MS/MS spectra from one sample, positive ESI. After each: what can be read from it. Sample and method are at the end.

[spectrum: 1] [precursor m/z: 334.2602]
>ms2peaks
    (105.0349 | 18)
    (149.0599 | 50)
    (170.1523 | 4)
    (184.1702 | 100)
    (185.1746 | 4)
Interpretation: Ion formula probably C17H36NO5+. Another ion of the same compound would help confirm this. (p = 0.58). RT 280 s.

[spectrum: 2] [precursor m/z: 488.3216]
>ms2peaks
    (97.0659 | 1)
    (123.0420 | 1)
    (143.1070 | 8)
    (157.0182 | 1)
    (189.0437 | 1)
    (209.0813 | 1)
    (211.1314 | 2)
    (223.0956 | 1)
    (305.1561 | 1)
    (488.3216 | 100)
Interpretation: By mass alone: 143.1070 C8H15O2+. Formula: undetermined. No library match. RT 288 s.

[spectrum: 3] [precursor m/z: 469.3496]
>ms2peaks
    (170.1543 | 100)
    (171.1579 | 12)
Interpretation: By mass alone: 170.1543 C10H20NO+. Formula: undetermined. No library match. RT 277 s.

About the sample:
Source: Homo sapiens
Mass spectrometer: maXis
Sample metadata: material: infant stool; method: C18 RP-UHPLC, positive mode, Bruker maXis; clinical group: preterm infant
Study: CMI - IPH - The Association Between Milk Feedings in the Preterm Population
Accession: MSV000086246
